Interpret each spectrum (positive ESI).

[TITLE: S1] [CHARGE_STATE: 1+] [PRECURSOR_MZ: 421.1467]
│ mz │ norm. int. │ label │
│ 81.0698 │ 1.2 │ C6H9+ │
│ 93.0698 │ 1.1 │ C7H9+ │
│ 95.0489 │ 1.1 │ C6H7O+ │
│ 95.0854 │ 1.1 │ C7H11+ │
│ 99.0440 │ 1.3 │ C5H7O2+ │
│ 107.0857 │ 1.4 │ C8H11+ │
│ 109.0646 │ 1.2 │ C7H9O+ │
│ 109.1010 │ 1.2 │ C8H13+ │
│ 123.0420 │ 1.4 │ C5H8NaO2+ │
│ 123.0803 │ 1.1 │ C8H11O+ │
│ 125.0959 │ 1.5 │ C8H13O+ │
│ 137.0597 │ 3.0 │ C8H9O2+ │
│ 153.0904 │ 1.2 │ C9H13O2+ │
│ 167.0700 │ 2.7 │ C9H11O3+ │
│ 181.0490 │ 1.1 │ C9H9O4+ │
│ 217.1426 │ 1.2 │ C11H21O4+ │
│ 229.1429 │ 1.1 │ C12H21O4+ (C7H5NaO5 lost) │
│ 305.1360 │ 3.2 │ C15H22NaO5+ (C4H4O4 lost) │
│ 331.1127 │ 1.9 │  │
│ 403.1989 │ 1.3 │  │
│ 403.2529 │ 1.9 │  │
│ 421.1458 │ 100.0 │ C19H26NaO9+ (precursor) │
ID: Likely formula C19H26O9 ([M+Na]+, ion C19H26NaO9+). Confidence 0.80. RT 266 s.

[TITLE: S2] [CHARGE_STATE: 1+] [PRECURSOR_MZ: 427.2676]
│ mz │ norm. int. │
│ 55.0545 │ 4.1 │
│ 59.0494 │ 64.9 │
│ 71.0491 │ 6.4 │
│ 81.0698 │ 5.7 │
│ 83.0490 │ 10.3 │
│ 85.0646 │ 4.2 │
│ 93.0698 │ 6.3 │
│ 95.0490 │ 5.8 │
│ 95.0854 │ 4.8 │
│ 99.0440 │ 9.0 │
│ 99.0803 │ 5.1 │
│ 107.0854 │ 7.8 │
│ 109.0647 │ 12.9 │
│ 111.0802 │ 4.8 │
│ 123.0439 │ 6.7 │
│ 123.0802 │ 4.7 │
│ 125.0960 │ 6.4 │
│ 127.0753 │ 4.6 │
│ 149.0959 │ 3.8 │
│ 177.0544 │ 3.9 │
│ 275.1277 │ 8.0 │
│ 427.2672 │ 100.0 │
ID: By mass alone: 149.0959 C10H13O+, 127.0753 C7H11O2+, 125.0960 C8H13O+, 123.0802 C8H11O+, 123.0439 C7H7O2+, 111.0802 C7H11O+, 109.0647 C7H9O+, 107.0854 C8H11+, 99.0803 C6H11O+, 99.0440 C5H7O2+, 95.0854 C7H11+, 95.0490 C6H7O+, 93.0698 C7H9+, 85.0646 C5H9O+, 83.0490 C5H7O+, 81.0698 C6H9+, 71.0491 C4H7O+, 59.0494 C3H7O+, 55.0545 C4H7+. Formula candidates: C23H39O7+ (score 0.34, explains 95%). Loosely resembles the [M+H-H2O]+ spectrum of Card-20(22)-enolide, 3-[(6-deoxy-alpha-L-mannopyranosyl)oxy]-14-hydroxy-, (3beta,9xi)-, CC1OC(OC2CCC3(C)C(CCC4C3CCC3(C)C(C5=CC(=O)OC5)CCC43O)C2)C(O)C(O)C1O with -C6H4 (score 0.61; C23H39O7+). RT 266 s.

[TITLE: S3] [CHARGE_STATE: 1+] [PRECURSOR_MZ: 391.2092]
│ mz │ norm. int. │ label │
│ 57.0701 │ 4.1 │ C4H9+ │
│ 71.0855 │ 6.6 │ C5H11+ │
│ 81.0699 │ 0.9 │  │
│ 83.0854 │ 1.1 │  │
│ 93.0698 │ 1.0 │  │
│ 95.0854 │ 1.1 │  │
│ 99.0440 │ 1.1 │  │
│ 107.0853 │ 1.3 │  │
│ 109.0648 │ 1.3 │  │
│ 111.0803 │ 1.5 │  │
│ 125.0960 │ 2.2 │ C8H13O+ │
│ 135.0801 │ 0.9 │  │
│ 137.0597 │ 1.4 │  │
│ 149.0231 │ 40.2 │ C8H5O3+ │
│ 150.0266 │ 1.6 │  │
│ 151.0389 │ 1.3 │  │
│ 153.0907 │ 1.0 │  │
│ 167.0337 │ 5.5 │ C8H7O4+ │
│ 167.0700 │ 1.2 │  │
│ 177.0542 │ 1.1 │  │
│ 373.1898 │ 1.8 │  │
│ 391.2083 │ 100.0 │ C20H32NaO6+ (precursor) │
ID: Tentative composition C20H32NaO6+. Confidence 0.67. RT 267 s.

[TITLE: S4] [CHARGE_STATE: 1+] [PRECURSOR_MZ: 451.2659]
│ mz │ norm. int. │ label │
│ 99.0428 │ 1.1 │  │
│ 125.0961 │ 1.1 │  │
│ 137.0596 │ 4.2 │ C8H9O2+ │
│ 151.0735 │ 1.2 │  │
│ 165.0893 │ 1.1 │  │
│ 167.0695 │ 1.2 │  │
│ 225.1095 │ 1.9 │ C10H18NaO4+ │
│ 235.0942 │ 0.9 │  │
│ 249.1460 │ 1.6 │ C13H22NaO3+ │
│ 251.1252 │ 3.6 │ C12H20NaO4+ │
│ 309.1646 │ 1.3 │  │
│ 335.1824 │ 35.1 │ C17H28NaO5+ (C6H12O2 lost) │
│ 336.1858 │ 4.0 │  │
│ 349.1979 │ 2.8 │ C18H30NaO5+ (C5H10O2 lost) │
│ 351.2141 │ 1.1 │  │
│ 375.2141 │ 1.6 │ C20H32NaO5+ (C3H8O2 lost) │
│ 377.1930 │ 4.3 │ C19H30NaO6+ (C4H10O lost) │
│ 393.2246 │ 13.9 │ C20H34NaO6+ (C3H6O lost) │
│ 394.2271 │ 1.8 │  │
│ 433.2572 │ 5.4 │  │
│ 434.2607 │ 0.8 │  │
│ 451.2677 │ 100.0 │ C23H40NaO7+ (precursor) │
ID: Tentative composition C23H40NaO7+. A better scan would help confirm this. Confidence 0.74. RT 267 s.

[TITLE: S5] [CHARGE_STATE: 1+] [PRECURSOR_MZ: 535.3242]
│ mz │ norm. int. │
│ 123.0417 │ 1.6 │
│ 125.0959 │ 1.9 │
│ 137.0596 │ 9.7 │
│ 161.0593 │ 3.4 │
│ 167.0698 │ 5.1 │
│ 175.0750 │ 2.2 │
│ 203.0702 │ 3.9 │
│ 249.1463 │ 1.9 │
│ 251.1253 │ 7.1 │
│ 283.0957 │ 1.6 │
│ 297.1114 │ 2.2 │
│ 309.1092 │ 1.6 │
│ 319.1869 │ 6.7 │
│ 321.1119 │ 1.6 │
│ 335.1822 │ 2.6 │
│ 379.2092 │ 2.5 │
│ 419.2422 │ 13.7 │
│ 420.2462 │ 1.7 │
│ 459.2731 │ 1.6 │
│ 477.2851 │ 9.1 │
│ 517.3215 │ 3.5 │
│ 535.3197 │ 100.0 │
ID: By mass alone: 137.0596 C8H9O2+, 125.0959 C8H13O+. RT 268 s.

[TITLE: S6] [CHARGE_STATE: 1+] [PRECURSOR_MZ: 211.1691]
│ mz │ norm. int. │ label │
│ 71.0491 │ 10.5 │ C4H7O+ (C9H16O lost) │
│ 81.0698 │ 7.1 │ C6H9+ (C7H14O2 lost) │
│ 85.0647 │ 12.2 │ C5H9O+ (C8H14O lost) │
│ 93.0698 │ 9.7 │ C7H9+ (C6H14O2 lost) │
│ 95.0854 │ 11.1 │ C7H11+ (C6H12O2 lost) │
│ 99.0440 │ 45.5 │ C5H7O2+ (C8H16 lost) │
│ 105.0334 │ 47.8 │  │
│ 105.0698 │ 7.4 │ C8H9+ (C5H14O2 lost) │
│ 107.0854 │ 10.5 │ C8H11+ (C5H12O2 lost) │
│ 109.0646 │ 6.7 │ C7H9O+ (C6H14O lost) │
│ 109.1011 │ 8.2 │ C8H13+ (C5H10O2 lost) │
│ 113.0595 │ 9.7 │ C6H9O2+ (C7H14 lost) │
│ 119.0854 │ 10.7 │  │
│ 133.1011 │ 21.3 │ C10H13+ (C3H10O2 lost) │
│ 135.1167 │ 33.0 │ C10H15+ (C3H8O2 lost) │
│ 149.0595 │ 100.0 │  │
│ 150.0630 │ 7.7 │  │
│ 153.0909 │ 15.5 │ C9H13O2+ (C4H10 lost) │
│ 175.1118 │ 7.8 │  │
│ 175.1479 │ 23.3 │ C13H19+ (2 H2O lost) │
│ 193.1223 │ 12.8 │  │
│ 193.1586 │ 10.0 │ C13H21O+ (H2O lost) │
ID: Likely formula C13H22O2 ([M+H]+, ion C13H23O2+). Confidence 0.98. RT 269 s.

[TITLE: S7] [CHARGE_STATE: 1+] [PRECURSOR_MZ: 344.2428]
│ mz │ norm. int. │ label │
│ 71.0491 │ 10.1 │ C4H7O+ │
│ 99.0439 │ 37.1 │ C5H7O2+ │
│ 109.0646 │ 12.7 │ C7H9O+ │
│ 127.1115 │ 21.4 │ C8H15O+ │
│ 131.0492 │ 9.4 │ C9H7O+ │
│ 137.0596 │ 36.8 │ C8H9O2+ │
│ 155.1063 │ 16.5 │ C9H15O2+ (C9H19NO3 lost) │
│ 163.0753 │ 11.1 │ C10H11O2+ (C8H23NO3 lost) │
│ 163.1115 │ 13.0 │ C11H15O+ (C7H19NO4 lost) │
│ 191.0701 │ 22.4 │  │
│ 193.1220 │ 9.5 │  │
│ 205.1221 │ 57.7 │  │
│ 223.1325 │ 100.0 │  │
│ 224.1359 │ 9.4 │  │
│ 273.1848 │ 12.4 │ C18H25O2+ (H9NO3 lost) │
│ 285.1113 │ 10.2 │  │
│ 291.1949 │ 52.7 │ C18H27O3+ (2 H2O + NH3 lost) │
│ 295.0959 │ 11.2 │  │
│ 309.2054 │ 95.9 │ C18H29O4+ (H2O + NH3 lost) │
│ 310.2090 │ 14.5 │  │
│ 313.1065 │ 42.7 │  │
│ 327.1229 │ 8.9 │  │
ID: Likely formula C18H30O5 ([M+NH4]+, ion C18H34NO5+). Confidence 0.91. RT 270 s.

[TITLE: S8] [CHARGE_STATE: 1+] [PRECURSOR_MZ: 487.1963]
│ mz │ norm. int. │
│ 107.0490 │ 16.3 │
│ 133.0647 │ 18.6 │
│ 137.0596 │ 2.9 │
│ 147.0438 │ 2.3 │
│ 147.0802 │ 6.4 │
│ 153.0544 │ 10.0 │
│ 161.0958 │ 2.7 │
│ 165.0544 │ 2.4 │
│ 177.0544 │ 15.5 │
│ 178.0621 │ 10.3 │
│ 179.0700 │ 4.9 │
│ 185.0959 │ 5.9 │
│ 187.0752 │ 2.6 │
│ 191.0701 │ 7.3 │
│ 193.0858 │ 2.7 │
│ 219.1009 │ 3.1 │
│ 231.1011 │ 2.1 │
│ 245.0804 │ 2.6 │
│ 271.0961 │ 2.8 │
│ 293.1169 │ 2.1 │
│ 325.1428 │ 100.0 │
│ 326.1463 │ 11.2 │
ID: Mass differences fit C6H10O5 to 325.1428. Formula candidates: C26H31O9+ (score 0.88, explains 94%). Under C26H31O9+: fragment formulas: 325.1428 C20H21O4+, 191.0701 C11H11O3+, 185.0959 C13H13O+, 179.0700 C10H11O3+, 177.0544 C10H9O3+, 153.0544 C8H9O3+, 147.0802 C10H11O+, 133.0647 C9H9O+, 107.0490 C7H7O+. RT 270 s.

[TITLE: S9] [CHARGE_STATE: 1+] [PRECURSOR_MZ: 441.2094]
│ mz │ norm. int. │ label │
│ 59.0494 │ 0.8 │ C3H7O+ │
│ 83.0854 │ 1.2 │ C6H11+ │
│ 93.0697 │ 0.7 │ C7H9+ │
│ 95.0854 │ 0.7 │ C7H11+ │
│ 97.1011 │ 1.3 │ C7H13+ │
│ 99.0438 │ 0.9 │ C5H7O2+ │
│ 107.0853 │ 1.1 │ C8H11+ │
│ 109.0646 │ 0.7 │ C7H9O+ │
│ 111.0803 │ 1.3 │ C7H11O+ │
│ 125.0960 │ 2.9 │ C8H13O+ │
│ 135.0804 │ 0.8 │ C9H11O+ │
│ 157.0853 │ 0.8 │ C8H13O3+ │
│ 175.0966 │ 1.8 │ C8H15O4+ │
│ 189.1120 │ 2.9 │ C9H17O4+ │
│ 197.0783 │ 9.9 │ C8H14NaO4+ │
│ 211.0939 │ 8.5 │ C9H16NaO4+ │
│ 231.1221 │ 2.2 │ C11H19O5+ │
│ 245.1381 │ 2.6 │ C12H21O5+ (C8H13NaO4 lost) │
│ 253.1043 │ 5.6 │ C11H18NaO5+ (C9H16O4 lost) │
│ 267.1200 │ 10.0 │ C12H20NaO5+ (C8H14O4 lost) │
│ 268.1241 │ 0.9 │  │
│ 441.2066 │ 100.0 │ C20H34NaO9+ (precursor) │
ID: Tentative composition C20H34NaO9+. RT 271 s.

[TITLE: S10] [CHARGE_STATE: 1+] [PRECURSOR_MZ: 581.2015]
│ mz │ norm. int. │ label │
│ 89.0596 │ 9.4 │ C4H9O2+ │
│ 111.0440 │ 13.3 │ C6H7O2+ │
│ 121.0284 │ 9.0 │ C7H5O2+ │
│ 125.0594 │ 10.4 │ C7H9O2+ │
│ 137.0595 │ 10.3 │ C8H9O2+ │
│ 151.0388 │ 52.7 │ C8H7O3+ │
│ 153.0544 │ 91.6 │ C8H9O3+ │
│ 167.0700 │ 22.6 │ C9H11O3+ │
│ 181.0494 │ 9.3 │ C9H9O4+ │
│ 245.0802 │ 11.7 │ C14H13O4+ │
│ 267.1010 │ 11.8 │ C17H15O3+ │
│ 295.0959 │ 20.3 │ C18H15O4+ │
│ 323.0909 │ 97.4 │ C19H15O5+ │
│ 324.0956 │ 12.3 │  │
│ 337.1977 │ 8.7 │  │
│ 355.1169 │ 100.0 │ C20H19O6+ │
│ 356.1211 │ 11.3 │  │
│ 367.1174 │ 11.4 │ C21H19O6+ │
│ 381.2247 │ 16.7 │  │
│ 465.2829 │ 34.0 │  │
│ 523.3250 │ 20.8 │  │
│ 563.3582 │ 14.9 │  │
ID: Tentative composition C31H33O11+. Confidence 0.59. RT 272 s.

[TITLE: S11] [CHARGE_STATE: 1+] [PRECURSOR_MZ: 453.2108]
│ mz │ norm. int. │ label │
│ 107.0853 │ 2.1 │ C8H11+ │
│ 123.0802 │ 2.1 │ C8H11O+ │
│ 125.0960 │ 5.3 │ C8H13O+ │
│ 189.1118 │ 4.3 │ C9H17O4+ │
│ 209.0783 │ 44.9 │ C9H14NaO4+ │
│ 210.0814 │ 2.9 │  │
│ 211.0941 │ 2.4 │ C9H16NaO4+ │
│ 245.1381 │ 3.1 │ C12H21O5+ │
│ 251.1252 │ 4.5 │ C12H20NaO4+ │
│ 252.1285 │ 4.1 │  │
│ 265.1044 │ 10.6 │ C12H18NaO5+ (C9H16O4 lost) │
│ 267.1201 │ 4.2 │ C12H20NaO5+ (C9H14O4 lost) │
│ 292.1599 │ 2.2 │  │
│ 309.1668 │ 4.2 │ C15H26NaO5+ (C6H8O4 lost) │
│ 310.1704 │ 6.5 │  │
│ 335.1826 │ 5.4 │ C17H28NaO5+ (C4H6O4 lost) │
│ 336.1857 │ 15.3 │  │
│ 337.1910 │ 3.5 │  │
│ 378.1962 │ 2.2 │  │
│ 394.2271 │ 5.7 │  │
│ 434.2610 │ 3.0 │  │
│ 453.2105 │ 100.0 │ C21H34NaO9+ (precursor) │
ID: Tentative composition C21H34NaO9+. Confidence 0.61. RT 272 s.

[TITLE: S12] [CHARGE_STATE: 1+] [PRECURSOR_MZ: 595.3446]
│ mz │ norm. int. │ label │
│ 73.0283 │ 3.5 │ C3H5O2+ │
│ 89.0596 │ 8.5 │ C4H9O2+ │
│ 133.0857 │ 4.3 │ C6H13O3+ │
│ 137.0594 │ 2.6 │ C8H9O2+ │
│ 167.0701 │ 16.5 │ C9H11O3+ │
│ 179.0698 │ 2.9 │ C10H11O3+ │
│ 181.0494 │ 7.3 │ C9H9O4+ │
│ 191.0702 │ 2.8 │ C11H11O3+ │
│ 193.0847 │ 2.7 │  │
│ 267.1561 │ 2.9 │ C13H24NaO4+ │
│ 335.1821 │ 3.1 │ C17H28NaO5+ │
│ 379.2084 │ 11.8 │ C19H32NaO6+ │
│ 385.1274 │ 2.7 │  │
│ 393.2242 │ 3.3 │ C20H34NaO6+ │
│ 395.2005 │ 2.6 │  │
│ 416.1467 │ 3.9 │  │
│ 437.2522 │ 5.3 │ C24H37O7+ (C6H15NaO3 lost) │
│ 453.2460 │ 5.5 │ C22H38NaO8+ (C8H14O2 lost) │
│ 479.2603 │ 13.1 │ C24H40NaO8+ (C6H12O2 lost) │
│ 537.3033 │ 8.1 │ C27H46NaO9+ (C3H6O lost) │
│ 577.3343 │ 5.8 │ C30H50NaO9+ (H2O lost) │
│ 595.3444 │ 100.0 │ C30H52NaO10+ (precursor) │
ID: Tentative composition C30H52NaO10+. Confidence 0.59. RT 272 s.

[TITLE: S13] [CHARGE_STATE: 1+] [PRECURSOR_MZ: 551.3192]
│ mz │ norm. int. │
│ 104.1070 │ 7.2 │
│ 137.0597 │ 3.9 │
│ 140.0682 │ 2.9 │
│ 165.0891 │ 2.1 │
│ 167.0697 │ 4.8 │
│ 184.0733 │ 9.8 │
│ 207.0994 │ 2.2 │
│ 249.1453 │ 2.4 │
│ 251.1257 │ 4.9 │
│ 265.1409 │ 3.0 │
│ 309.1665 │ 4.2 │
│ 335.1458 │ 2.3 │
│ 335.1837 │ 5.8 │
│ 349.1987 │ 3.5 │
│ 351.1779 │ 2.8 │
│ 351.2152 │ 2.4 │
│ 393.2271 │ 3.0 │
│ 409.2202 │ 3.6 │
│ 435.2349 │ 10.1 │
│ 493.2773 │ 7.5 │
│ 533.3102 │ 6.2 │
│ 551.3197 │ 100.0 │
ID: By mass alone: 137.0597 C8H9O2+, 104.1070 C5H14NO+. RT 273 s.

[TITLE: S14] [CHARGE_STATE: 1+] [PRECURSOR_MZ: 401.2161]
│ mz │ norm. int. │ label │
│ 55.0545 │ 27.4 │ C4H7+ │
│ 69.0699 │ 14.4 │ C5H9+ │
│ 83.0854 │ 100.0 │ C6H11+ │
│ 97.1011 │ 57.2 │ C7H13+ │
│ 107.0854 │ 16.0 │ C8H11+ │
│ 111.0804 │ 45.7 │ C7H11O+ │
│ 125.0960 │ 72.1 │ C8H13O+ │
│ 129.0909 │ 9.6 │ C7H13O2+ │
│ 139.0752 │ 8.2 │ C8H11O2+ │
│ 157.0858 │ 17.9 │ C8H13O3+ │
│ 167.0701 │ 31.2 │ C9H11O3+ │
│ 171.1014 │ 8.7 │ C9H15O3+ │
│ 175.0964 │ 62.3 │ C8H15O4+ │
│ 189.1120 │ 57.5 │ C9H17O4+ │
│ 213.1118 │ 29.4 │ C11H17O4+ (C9H16O4 lost) │
│ 217.0857 │ 10.8 │ C13H13O3+ (C7H20O5 lost) │
│ 227.1275 │ 30.2 │ C12H19O4+ (C8H14O4 lost) │
│ 315.0860 │ 20.2 │  │
│ 330.1094 │ 35.6 │  │
│ 383.1487 │ 19.4 │  │
│ 383.2058 │ 9.7 │ C20H31O7+ (H2O lost) │
│ 401.2167 │ 81.4 │ C20H33O8+ (precursor) │
ID: Tentative composition C20H33O8+. Confidence 0.70. RT 273 s.

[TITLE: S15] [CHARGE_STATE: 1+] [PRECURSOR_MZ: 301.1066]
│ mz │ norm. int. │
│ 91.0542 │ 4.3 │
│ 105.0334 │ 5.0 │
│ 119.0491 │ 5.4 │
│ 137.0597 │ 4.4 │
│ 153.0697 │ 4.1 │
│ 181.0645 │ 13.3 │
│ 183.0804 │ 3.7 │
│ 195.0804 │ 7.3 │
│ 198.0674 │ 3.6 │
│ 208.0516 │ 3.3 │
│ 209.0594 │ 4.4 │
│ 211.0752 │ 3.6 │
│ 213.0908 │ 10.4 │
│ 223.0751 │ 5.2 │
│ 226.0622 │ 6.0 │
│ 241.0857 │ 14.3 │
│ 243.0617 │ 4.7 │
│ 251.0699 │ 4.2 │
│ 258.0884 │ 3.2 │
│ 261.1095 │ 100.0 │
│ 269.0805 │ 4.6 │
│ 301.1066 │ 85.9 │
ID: The ion is C17H17O5+. RT 274 s.

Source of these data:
MS platform: Q Exactive
Run type: blank
Method: C18 positive ESI Q Exactive Plus
Data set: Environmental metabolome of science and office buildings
